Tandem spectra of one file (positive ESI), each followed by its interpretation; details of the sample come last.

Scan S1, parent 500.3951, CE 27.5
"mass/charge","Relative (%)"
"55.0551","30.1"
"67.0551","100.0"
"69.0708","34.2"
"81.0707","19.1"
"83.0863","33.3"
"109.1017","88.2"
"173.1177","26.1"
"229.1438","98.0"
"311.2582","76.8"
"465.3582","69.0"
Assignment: Likely formula C28H50O6 ([M+NH4]+, ion C28H54NO6+). Likely class: Glycerolipids.
Fragment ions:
- m/z 55.0551 C4H7+
- m/z 67.0551 C5H7+
- m/z 69.0708 C5H9+
- m/z 81.0707 C6H9+
- m/z 83.0863 C6H11+
- m/z 109.1017 C8H13+
- m/z 173.1177 C9H17O3+
- m/z 229.1438 C12H21O4+
- m/z 311.2582 C19H35O3+
- m/z 465.3582 C28H49O5+ (H2O + NH3 lost)

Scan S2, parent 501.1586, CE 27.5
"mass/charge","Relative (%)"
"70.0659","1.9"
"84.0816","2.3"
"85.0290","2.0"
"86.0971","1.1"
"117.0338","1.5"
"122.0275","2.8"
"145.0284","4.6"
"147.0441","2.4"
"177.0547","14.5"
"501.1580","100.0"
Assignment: Low-mass fragments fit 86.0971 C5H12N+, 85.0290 C4H5O2+. No formula scored well. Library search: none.

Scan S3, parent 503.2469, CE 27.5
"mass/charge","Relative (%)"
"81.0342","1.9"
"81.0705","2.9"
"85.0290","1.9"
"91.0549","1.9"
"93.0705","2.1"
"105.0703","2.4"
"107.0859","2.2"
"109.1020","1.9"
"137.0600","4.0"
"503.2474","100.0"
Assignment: Low-mass fragments fit 137.0600 C8H9O2+, 107.0859 C8H11+, 105.0703 C8H9+, 93.0705 C7H9+, 85.0290 C4H5O2+. No formula scored well. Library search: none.

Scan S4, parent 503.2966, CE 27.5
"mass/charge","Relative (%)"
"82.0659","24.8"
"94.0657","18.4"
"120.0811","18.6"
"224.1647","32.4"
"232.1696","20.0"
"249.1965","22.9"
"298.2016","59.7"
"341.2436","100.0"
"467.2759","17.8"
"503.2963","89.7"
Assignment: Best ion formula, uncertain: C24H43N2O9+.
Fragment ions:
- m/z 82.0659 C5H8N+
- m/z 94.0657 C6H8N+
- m/z 120.0811 C8H10N+
- m/z 224.1647 C13H22NO2+
- m/z 232.1696 C15H22NO+
- m/z 249.1965 C15H25N2O+
- m/z 298.2016 C16H28NO4+
- m/z 341.2436 C18H33N2O4+
- m/z 467.2759 C24H39N2O7+ (2 H2O lost)
- m/z 503.2963 C24H43N2O9+ (precursor)

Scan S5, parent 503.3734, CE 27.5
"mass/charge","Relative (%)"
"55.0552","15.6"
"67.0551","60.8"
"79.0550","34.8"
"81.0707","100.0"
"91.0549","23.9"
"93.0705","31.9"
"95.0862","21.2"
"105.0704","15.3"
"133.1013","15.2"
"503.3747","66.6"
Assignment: Best ion formula, uncertain: C31H51O5+.
Fragment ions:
- m/z 55.0552 C4H7+
- m/z 67.0551 C5H7+
- m/z 79.0550 C6H7+
- m/z 81.0707 C6H9+
- m/z 91.0549 C7H7+
- m/z 93.0705 C7H9+
- m/z 95.0862 C7H11+
- m/z 105.0704 C8H9+
- m/z 133.1013 C10H13+
- m/z 503.3747 C31H51O5+ (precursor)

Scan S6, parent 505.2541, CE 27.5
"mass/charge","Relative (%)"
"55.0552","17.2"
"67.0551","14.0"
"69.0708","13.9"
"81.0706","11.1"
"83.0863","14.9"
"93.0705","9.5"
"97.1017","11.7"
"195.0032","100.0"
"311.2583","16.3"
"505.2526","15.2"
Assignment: Low-mass fragments fit 97.1017 C7H13+, 93.0705 C7H9+. Ranked ion formulas (unconfirmed): C22H43NaO9P+ (53% of fragment height). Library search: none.

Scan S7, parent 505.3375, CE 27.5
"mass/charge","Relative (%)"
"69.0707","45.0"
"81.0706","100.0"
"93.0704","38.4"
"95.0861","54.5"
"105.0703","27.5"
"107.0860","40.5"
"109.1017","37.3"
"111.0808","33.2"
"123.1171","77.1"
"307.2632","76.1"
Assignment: Low-mass fragments fit 123.1171 C9H15+, 111.0808 C7H11O+, 109.1017 C8H13+, 107.0860 C8H11+, 105.0703 C8H9+, 95.0861 C7H11+, 93.0704 C7H9+. No formula scored well. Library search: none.

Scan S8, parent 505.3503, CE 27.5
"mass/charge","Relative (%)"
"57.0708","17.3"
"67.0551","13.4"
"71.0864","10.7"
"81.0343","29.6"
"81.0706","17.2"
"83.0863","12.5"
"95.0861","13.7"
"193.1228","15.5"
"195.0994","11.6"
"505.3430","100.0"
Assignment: Low-mass fragments fit 95.0861 C7H11+. No formula scored well. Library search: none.

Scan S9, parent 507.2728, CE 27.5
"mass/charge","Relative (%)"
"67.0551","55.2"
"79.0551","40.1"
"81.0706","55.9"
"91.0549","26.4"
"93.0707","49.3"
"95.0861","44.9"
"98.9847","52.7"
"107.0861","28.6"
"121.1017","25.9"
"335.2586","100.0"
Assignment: Probably LPG 18:3, C24H43O9P, as [M+H]+.
Fragment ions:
- m/z 67.0551 C5H7+
- m/z 79.0551 C6H7+
- m/z 81.0706 C6H9+
- m/z 91.0549 C7H7+
- m/z 93.0707 C7H9+
- m/z 95.0861 C7H11+
- m/z 98.9847 H4O4P+
- m/z 107.0861 C8H11+
- m/z 121.1017 C9H13+
- m/z 335.2586 C21H35O3+

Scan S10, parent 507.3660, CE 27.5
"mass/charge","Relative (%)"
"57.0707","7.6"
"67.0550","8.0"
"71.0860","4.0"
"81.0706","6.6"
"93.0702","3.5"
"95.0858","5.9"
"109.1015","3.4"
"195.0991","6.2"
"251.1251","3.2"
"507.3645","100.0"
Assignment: Likely formula C28H52O6 ([M+Na]+, ion C28H52NaO6+).
Fragment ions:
- m/z 57.0707 C4H9+
- m/z 67.0550 C5H7+
- m/z 71.0860 C5H11+
- m/z 81.0706 C6H9+
- m/z 93.0702 C7H9+
- m/z 95.0858 C7H11+
- m/z 109.1015 C8H13+
- m/z 195.0991 C9H16NaO3+
- m/z 251.1251 C12H20NaO4+
- m/z 507.3645 C28H52NaO6+ (precursor)

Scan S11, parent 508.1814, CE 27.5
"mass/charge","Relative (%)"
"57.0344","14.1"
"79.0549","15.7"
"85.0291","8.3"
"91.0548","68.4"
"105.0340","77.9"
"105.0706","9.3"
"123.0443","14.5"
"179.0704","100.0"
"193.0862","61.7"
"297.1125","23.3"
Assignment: Ranked ion formulas (unconfirmed): C24H30NO11+ (72% of fragment height). Top candidate: [M+NH4]+ of C24H26O11. If C24H30NO11+: peaks explained: 297.1125 C18H17O4+, 193.0862 C11H13O3+, 179.0704 C10H11O3+, 123.0443 C7H7O2+, 105.0706 C8H9+, 105.0340 C7H5O+, 91.0548 C7H7+, 85.0291 C4H5O2+, 79.0549 C6H7+, 57.0344 C3H5O+. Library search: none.

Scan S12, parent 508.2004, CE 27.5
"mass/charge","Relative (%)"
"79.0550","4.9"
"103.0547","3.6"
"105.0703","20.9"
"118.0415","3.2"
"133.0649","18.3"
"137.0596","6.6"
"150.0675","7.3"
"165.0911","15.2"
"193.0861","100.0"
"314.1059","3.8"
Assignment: Ranked ion formulas (unconfirmed): C25H34NO8S+ (95% of fragment height). If C25H34NO8S+: fragment formulas: 193.0861 C11H13O3+, 165.0911 C10H13O2+, 137.0596 C8H9O2+, 133.0649 C9H9O+, 105.0703 C8H9+, 79.0550 C6H7+. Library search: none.

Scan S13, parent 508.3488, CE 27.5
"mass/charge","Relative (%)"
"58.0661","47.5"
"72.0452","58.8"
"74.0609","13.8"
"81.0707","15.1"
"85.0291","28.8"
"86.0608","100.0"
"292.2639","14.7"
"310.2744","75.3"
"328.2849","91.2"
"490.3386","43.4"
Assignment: Best ion formula, uncertain: C25H50NO9+.
Fragment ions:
- m/z 58.0661 C3H8N+
- m/z 72.0452 C3H6NO+
- m/z 74.0609 C3H8NO+
- m/z 81.0707 C6H9+
- m/z 85.0291 C4H5O2+
- m/z 86.0608 C4H8NO+
- m/z 310.2744 C19H36NO2+
- m/z 328.2849 C19H38NO3+
- m/z 490.3386 C25H48NO8+ (H2O lost)

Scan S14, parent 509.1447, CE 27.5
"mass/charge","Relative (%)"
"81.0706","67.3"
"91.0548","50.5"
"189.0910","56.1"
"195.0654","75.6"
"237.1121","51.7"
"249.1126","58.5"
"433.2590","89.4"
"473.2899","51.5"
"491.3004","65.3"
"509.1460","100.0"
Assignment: Low-mass fragments fit 91.0548 C7H7+. No formula scored well. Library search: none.

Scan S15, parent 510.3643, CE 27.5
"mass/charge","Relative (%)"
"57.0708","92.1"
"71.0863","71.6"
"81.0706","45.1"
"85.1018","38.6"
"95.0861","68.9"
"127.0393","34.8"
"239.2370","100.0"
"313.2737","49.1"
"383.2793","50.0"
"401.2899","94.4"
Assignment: Low-mass fragments fit 127.0393 C6H7O3+, 95.0861 C7H11+, 85.1018 C6H13+. No formula scored well. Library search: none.

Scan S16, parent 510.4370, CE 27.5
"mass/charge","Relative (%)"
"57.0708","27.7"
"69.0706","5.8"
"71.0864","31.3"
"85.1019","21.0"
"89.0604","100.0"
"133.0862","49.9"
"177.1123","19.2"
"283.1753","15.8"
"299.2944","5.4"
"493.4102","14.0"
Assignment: Tentatively CCCCCCCCCCCCCCCOCCOCCOCCOCCOCCOCCO or a related isomer (C27H56O7, [M+NH4]+).
Chance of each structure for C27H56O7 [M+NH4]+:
- CCCCCCCCCCCCCCCOCCOCCOCCOCCOCCOCCO, p=64%
- not listed, p=36%
Fragment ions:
- m/z 57.0708 C4H9+
- m/z 69.0706 C5H9+
- m/z 71.0864 C5H11+
- m/z 85.1019 C6H13+
- m/z 283.1753 C12H27O7+
- m/z 493.4102 C27H57O7+ (NH3 lost)

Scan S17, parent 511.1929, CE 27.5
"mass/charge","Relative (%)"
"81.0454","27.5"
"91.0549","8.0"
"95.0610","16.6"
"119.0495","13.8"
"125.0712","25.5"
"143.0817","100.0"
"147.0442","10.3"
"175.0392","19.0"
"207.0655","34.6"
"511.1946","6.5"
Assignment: Low-mass fragments fit 143.0817 C6H11N2O2+, 125.0712 C6H9N2O+, 95.0610 C5H7N2+. No formula scored well. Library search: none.

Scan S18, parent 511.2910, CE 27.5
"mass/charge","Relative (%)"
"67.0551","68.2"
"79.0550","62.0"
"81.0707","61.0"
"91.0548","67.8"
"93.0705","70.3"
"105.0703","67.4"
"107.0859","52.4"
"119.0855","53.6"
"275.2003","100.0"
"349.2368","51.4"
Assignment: Best ion formula, uncertain: C27H43O9+.
Fragment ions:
- m/z 67.0551 C5H7+
- m/z 79.0550 C6H7+
- m/z 81.0707 C6H9+
- m/z 91.0548 C7H7+
- m/z 93.0705 C7H9+
- m/z 105.0703 C8H9+
- m/z 107.0859 C8H11+
- m/z 119.0855 C9H11+
- m/z 275.2003 C18H27O2+

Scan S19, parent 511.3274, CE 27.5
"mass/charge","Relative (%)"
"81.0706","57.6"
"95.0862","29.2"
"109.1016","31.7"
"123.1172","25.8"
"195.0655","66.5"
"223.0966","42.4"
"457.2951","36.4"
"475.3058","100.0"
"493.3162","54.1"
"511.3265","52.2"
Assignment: Best ion formula, uncertain: C28H47O8+.
Fragment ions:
- m/z 81.0706 C6H9+
- m/z 95.0862 C7H11+
- m/z 109.1016 C8H13+
- m/z 123.1172 C9H15+
- m/z 195.0655 C10H11O4+
- m/z 223.0966 C12H15O4+
- m/z 457.2951 C28H41O5+ (3 H2O lost)
- m/z 475.3058 C28H43O6+ (2 H2O lost)
- m/z 493.3162 C28H45O7+ (H2O lost)
- m/z 511.3265 C28H47O8+ (precursor)

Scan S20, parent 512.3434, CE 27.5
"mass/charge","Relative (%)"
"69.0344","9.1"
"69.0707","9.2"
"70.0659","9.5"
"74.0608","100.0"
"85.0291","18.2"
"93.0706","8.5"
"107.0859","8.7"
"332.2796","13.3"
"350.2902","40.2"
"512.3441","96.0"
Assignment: Likely formula C24H49NO10 ([M+H]+, ion C24H50NO10+).
Chance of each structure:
- CCCCCCCCCCCCNCC(O)C(O)C(OC1OC(CO)C(O)C(O)C1O)C(O)CO as [M+H]+, p=38%
- CCCCCCCCCCCCOC1OC(CO)C(OC2OC(CO)C(O)CC2O)C(O)C1O as [M+NH4]+, p=8%
- CCCCCCCCCCCCOC1OC(CO)C(OC2CC(O)C(O)C(CO)O2)C(O)C1O as [M+NH4]+, p=7%
- CCCCCCCCCCCOC1OC(CO)C(OC2CC(CO)C(O)C(O)C2O)C(O)C1O as [M+NH4]+, p=4%
- not listed, p=43%
Fragment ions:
- m/z 69.0344 C4H5O+
- m/z 69.0707 C5H9+
- m/z 70.0659 C4H8N+
- m/z 74.0608 C3H8NO+
- m/z 85.0291 C4H5O2+
- m/z 93.0706 C7H9+
- m/z 107.0859 C8H11+
- m/z 332.2796 C18H38NO4+
- m/z 350.2902 C18H40NO5+
- m/z 512.3441 C24H50NO10+ (precursor)

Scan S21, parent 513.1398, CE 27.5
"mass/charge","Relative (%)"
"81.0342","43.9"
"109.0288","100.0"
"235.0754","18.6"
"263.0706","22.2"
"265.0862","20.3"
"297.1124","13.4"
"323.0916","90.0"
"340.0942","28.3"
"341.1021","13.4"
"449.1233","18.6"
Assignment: Best ion formula, uncertain: C26H25O11+.
Fragment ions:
- m/z 81.0342 C5H5O+
- m/z 109.0288 C6H5O2+
- m/z 235.0754 C16H11O2+
- m/z 263.0706 C17H11O3+
- m/z 265.0862 C17H13O3+
- m/z 297.1124 C18H17O4+
- m/z 323.0916 C19H15O5+
- m/z 340.0942 C19H16O6+•
- m/z 341.1021 C19H17O6+
- m/z 449.1233 C25H21O8+ (CH2O2 + H2O lost)

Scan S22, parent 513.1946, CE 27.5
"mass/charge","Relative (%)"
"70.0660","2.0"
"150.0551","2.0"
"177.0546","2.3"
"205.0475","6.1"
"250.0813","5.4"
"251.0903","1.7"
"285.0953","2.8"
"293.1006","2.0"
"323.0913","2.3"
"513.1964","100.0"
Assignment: No formula scored well. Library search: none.

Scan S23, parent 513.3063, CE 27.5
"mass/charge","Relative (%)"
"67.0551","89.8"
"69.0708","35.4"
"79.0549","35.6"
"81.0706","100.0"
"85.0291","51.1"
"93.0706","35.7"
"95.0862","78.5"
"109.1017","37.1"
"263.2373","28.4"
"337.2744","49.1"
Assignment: Tentatively CCCCCCCCC=CCCCCCCCC(=O)OCC(O)COC(=O)CC(O)(CC(=O)O)C(=O)O or a related isomer (C27H46O10, [M+H-H2O]+).
Fragment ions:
- m/z 67.0551 C5H7+
- m/z 69.0708 C5H9+
- m/z 79.0549 C6H7+
- m/z 81.0706 C6H9+
- m/z 85.0291 C4H5O2+
- m/z 93.0706 C7H9+
- m/z 95.0862 C7H11+
- m/z 109.1017 C8H13+
- m/z 263.2373 C18H31O+
- m/z 337.2744 C21H37O3+

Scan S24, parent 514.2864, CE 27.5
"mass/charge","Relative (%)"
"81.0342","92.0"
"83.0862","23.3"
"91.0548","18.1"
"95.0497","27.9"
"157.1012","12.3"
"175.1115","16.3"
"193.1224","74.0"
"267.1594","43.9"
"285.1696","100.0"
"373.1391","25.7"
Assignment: Likely formula C22H40O12 ([M+NH4]+, ion C22H44NO12+).
Fragment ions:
- m/z 81.0342 C5H5O+
- m/z 83.0862 C6H11+
- m/z 91.0548 C7H7+
- m/z 95.0497 C6H7O+
- m/z 157.1012 C12H13+
- m/z 175.1115 C12H15O+
- m/z 193.1224 C12H17O2+
- m/z 267.1594 C15H23O4+

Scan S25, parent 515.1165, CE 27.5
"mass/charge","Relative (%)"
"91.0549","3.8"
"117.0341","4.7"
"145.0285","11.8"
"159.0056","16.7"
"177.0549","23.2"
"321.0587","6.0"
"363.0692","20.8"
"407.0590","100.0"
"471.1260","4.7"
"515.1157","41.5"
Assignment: Likely formula C23H24O12 ([M+Na]+, ion C23H24NaO12+).
Fragment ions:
- m/z 117.0341 C8H5O+
- m/z 145.0285 C9H5O2+
- m/z 159.0056 C7H4NaO3+
- m/z 177.0549 C10H9O3+
- m/z 321.0587 C13H14NaO8+
- m/z 363.0692 C15H16NaO9+
- m/z 407.0590 C16H16NaO11+
- m/z 471.1260 C22H24NaO10+ (CO2 lost)
- m/z 515.1157 C23H24NaO12+ (precursor)

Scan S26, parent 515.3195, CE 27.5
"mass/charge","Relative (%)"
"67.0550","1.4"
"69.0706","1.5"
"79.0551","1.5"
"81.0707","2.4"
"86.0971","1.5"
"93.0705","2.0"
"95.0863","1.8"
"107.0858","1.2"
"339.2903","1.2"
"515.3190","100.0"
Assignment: Low-mass fragments fit 107.0858 C8H11+, 93.0705 C7H9+, 86.0971 C5H12N+. No formula scored well. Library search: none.

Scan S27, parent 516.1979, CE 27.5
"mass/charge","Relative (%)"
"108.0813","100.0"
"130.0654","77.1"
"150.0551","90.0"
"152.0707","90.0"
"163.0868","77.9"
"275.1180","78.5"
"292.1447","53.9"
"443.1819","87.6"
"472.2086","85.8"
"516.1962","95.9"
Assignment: Likely formula C25H29N3O9 ([M+H]+, ion C25H30N3O9+).
Chance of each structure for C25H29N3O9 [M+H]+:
- Cc1ncc(COC2OC(CO)C(O)C(O)C2O)c(C2NC(C(=O)O)Cc3c2[nH]c2ccccc32)c1O (in silico), p=21%
- not listed, p=79%
Fragment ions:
- m/z 108.0813 C7H10N+
- m/z 130.0654 C9H8N+
- m/z 150.0551 C8H8NO2+
- m/z 152.0707 C8H10NO2+
- m/z 163.0868 C9H11N2O+
- m/z 275.1180 C18H15N2O+
- m/z 292.1447 C18H18N3O+
- m/z 443.1819 C23H27N2O7+ (C2H3NO2 lost)
- m/z 472.2086 C24H30N3O7+ (CO2 lost)
- m/z 516.1962 C25H30N3O9+ (precursor)

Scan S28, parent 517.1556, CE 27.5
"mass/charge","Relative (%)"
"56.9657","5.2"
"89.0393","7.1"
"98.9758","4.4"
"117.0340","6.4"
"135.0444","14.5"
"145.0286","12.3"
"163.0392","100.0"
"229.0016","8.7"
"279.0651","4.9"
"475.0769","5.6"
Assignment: Tentatively O=C(C=Cc1ccc(OC2OC(CO)C(O)C(O)C2O)c(O)c1)OC1CC(O)(C(=O)O)CC(O)C1O or a related isomer (C22H28O14, [M+H]+).
Chance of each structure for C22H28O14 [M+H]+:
- O=C(C=Cc1ccc(OC2OC(CO)C(O)C(O)C2O)c(O)c1)OC1CC(O)(C(=O)O)CC(O)C1O, p=12%
- 4-O-(4-O-glucopyranosylcaffeoyl)quinic acid, O=C(C=Cc1ccc(OC2OC(CO)C(O)C(O)C2O)c(O)c1)OC1C(O)CC(O)(C(=O)O)CC1O, p=6%
- not listed, p=82%
Fragment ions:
- m/z 89.0393 C7H5+
- m/z 117.0340 C8H5O+
- m/z 135.0444 C8H7O2+
- m/z 145.0286 C9H5O2+
- m/z 163.0392 C9H7O3+
- m/z 279.0651 C17H11O4+

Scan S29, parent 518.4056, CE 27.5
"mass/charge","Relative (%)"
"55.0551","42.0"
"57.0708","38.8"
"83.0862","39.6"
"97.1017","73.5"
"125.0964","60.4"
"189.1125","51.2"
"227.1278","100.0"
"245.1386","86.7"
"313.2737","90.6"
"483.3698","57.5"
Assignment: Best ion formula, uncertain: C28H56NO7+.
Fragment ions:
- m/z 55.0551 C4H7+
- m/z 57.0708 C4H9+
- m/z 83.0862 C6H11+
- m/z 97.1017 C7H13+
- m/z 125.0964 C8H13O+
- m/z 189.1125 C9H17O4+
- m/z 227.1278 C12H19O4+
- m/z 245.1386 C12H21O5+
- m/z 313.2737 C19H37O3+
- m/z 483.3698 C28H51O6+ (H2O + NH3 lost)

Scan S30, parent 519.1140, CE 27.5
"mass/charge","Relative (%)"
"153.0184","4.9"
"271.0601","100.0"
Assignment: [M+H]+ of C24H22O13; probably O=C(O)CC(=O)OCC1OC(Oc2cc(O)c3c(=O)cc(-c4ccc(O)cc4)oc3c2)C(O)C(O)C1O or a near isomer.
Fragment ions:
- m/z 153.0184 C7H5O4+
- m/z 271.0601 C15H11O5+

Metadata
Organism listed for the study: Phyllostachys edulis
Instrument: Q Exactive
Study: Reference metabolome of Phyllostachys edulis, several tissues, redundant spectra removed
